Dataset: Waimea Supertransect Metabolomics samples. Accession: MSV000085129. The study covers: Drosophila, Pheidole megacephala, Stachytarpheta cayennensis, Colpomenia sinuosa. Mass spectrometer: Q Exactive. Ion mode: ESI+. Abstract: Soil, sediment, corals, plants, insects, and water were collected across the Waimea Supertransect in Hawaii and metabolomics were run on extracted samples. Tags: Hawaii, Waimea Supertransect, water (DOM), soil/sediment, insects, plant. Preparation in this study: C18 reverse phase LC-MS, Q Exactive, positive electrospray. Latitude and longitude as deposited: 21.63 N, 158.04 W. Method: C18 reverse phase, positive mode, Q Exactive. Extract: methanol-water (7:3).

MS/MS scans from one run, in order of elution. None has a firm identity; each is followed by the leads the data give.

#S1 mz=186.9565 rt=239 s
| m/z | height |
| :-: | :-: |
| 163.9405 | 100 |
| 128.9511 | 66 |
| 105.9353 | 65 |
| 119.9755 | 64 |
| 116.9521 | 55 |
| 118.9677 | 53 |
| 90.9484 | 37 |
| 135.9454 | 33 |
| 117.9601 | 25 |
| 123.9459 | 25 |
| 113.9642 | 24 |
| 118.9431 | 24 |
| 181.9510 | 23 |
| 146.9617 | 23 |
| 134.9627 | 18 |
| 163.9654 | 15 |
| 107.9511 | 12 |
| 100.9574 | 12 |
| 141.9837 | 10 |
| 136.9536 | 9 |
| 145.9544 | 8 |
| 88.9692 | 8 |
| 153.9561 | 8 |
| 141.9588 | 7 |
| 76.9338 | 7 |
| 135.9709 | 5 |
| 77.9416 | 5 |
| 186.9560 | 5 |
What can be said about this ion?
Reads as inorganic or metal-containing ion. Estimated probability 0.80.

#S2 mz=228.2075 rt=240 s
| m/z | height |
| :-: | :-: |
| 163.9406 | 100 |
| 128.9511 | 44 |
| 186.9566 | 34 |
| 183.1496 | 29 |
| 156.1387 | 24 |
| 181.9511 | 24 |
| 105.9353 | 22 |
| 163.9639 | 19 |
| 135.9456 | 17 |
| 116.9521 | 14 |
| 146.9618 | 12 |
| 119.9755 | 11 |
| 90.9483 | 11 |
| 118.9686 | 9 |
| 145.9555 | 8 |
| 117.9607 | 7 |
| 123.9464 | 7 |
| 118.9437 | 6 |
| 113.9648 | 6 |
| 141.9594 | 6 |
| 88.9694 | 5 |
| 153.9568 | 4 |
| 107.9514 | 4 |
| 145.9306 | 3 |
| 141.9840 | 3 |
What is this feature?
Reads as inorganic or metal-containing ion. Estimated probability 0.80.

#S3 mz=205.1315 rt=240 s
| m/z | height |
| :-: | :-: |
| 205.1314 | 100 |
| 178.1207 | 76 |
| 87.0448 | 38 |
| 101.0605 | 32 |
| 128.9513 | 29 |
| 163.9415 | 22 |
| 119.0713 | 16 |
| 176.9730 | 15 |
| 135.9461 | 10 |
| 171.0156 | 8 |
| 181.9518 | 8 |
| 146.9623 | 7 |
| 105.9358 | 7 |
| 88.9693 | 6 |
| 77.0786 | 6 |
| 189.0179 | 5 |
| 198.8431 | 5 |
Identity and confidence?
Losses from the precursor: HCN to 178.1207. Composition C10H18N2NaO+; not identified further. This scan alone may not settle the call.

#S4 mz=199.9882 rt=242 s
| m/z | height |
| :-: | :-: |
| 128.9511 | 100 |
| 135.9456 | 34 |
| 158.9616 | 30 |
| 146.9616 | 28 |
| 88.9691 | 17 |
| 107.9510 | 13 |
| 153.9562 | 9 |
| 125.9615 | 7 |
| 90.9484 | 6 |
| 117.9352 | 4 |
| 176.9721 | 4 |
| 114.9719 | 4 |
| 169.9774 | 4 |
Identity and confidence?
Reads as inorganic or metal-containing ion. Estimated probability 0.80.

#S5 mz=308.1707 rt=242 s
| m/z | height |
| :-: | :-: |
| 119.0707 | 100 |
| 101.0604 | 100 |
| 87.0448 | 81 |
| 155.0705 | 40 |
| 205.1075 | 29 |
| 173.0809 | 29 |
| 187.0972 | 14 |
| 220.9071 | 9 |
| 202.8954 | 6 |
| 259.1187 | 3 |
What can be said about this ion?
Fragment formulas: 155.0705 C8H11O3+, 119.0707 C5H11O3+, 101.0604 C5H9O2+, 87.0448 C4H7O2+. Tentatively COC(=O)CC(C)OC(=O)CC(C)OC(=O)CC(C)O (C13H22O7, [M+NH4]+). Likely class: Carboxylic acids and derivatives. Estimated probability 0.51.
Possible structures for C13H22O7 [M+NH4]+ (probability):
COC(=O)CC(C)OC(=O)CC(C)OC(=O)CC(C)O (0.51)
other (0.49)

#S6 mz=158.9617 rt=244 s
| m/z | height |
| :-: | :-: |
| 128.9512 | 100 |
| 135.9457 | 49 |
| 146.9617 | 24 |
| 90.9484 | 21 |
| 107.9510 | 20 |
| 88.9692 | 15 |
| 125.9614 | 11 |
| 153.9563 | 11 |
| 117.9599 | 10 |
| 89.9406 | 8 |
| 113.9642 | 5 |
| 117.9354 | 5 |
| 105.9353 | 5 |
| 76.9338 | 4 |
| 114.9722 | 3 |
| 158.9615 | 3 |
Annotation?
Reads as inorganic or metal-containing ion. Estimated probability 0.80.

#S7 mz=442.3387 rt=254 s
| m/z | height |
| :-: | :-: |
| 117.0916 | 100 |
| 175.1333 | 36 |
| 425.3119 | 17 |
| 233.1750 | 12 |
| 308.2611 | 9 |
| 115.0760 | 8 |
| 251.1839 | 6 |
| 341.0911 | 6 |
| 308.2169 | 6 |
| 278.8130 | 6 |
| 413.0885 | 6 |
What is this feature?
Assigned ions: 175.1333 C9H19O3+, 117.0916 C6H13O2+. Tentatively PPG (7), CC(O)COC(C)COC(C)COC(C)COC(C)COC(C)COC(C)CO (C21H44O8, [M+NH4]+). Likely class: Organooxygen compounds. Estimated probability 0.67.
Possible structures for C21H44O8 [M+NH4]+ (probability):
PPG (7), CC(O)COC(C)COC(C)COC(C)COC(C)COC(C)COC(C)CO (0.67)
CC(O)COCC(C)OCC(C)OCC(C)OCC(C)OCC(C)OCC(C)O (0.04)
other (0.29)

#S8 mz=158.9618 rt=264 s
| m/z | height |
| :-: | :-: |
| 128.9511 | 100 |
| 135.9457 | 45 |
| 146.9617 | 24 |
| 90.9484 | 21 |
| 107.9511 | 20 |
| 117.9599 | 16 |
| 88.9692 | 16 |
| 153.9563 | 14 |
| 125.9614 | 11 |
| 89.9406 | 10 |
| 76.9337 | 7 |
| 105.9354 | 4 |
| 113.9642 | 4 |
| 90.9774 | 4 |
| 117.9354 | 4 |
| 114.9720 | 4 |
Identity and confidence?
Reads as inorganic or metal-containing ion. Estimated probability 0.80.
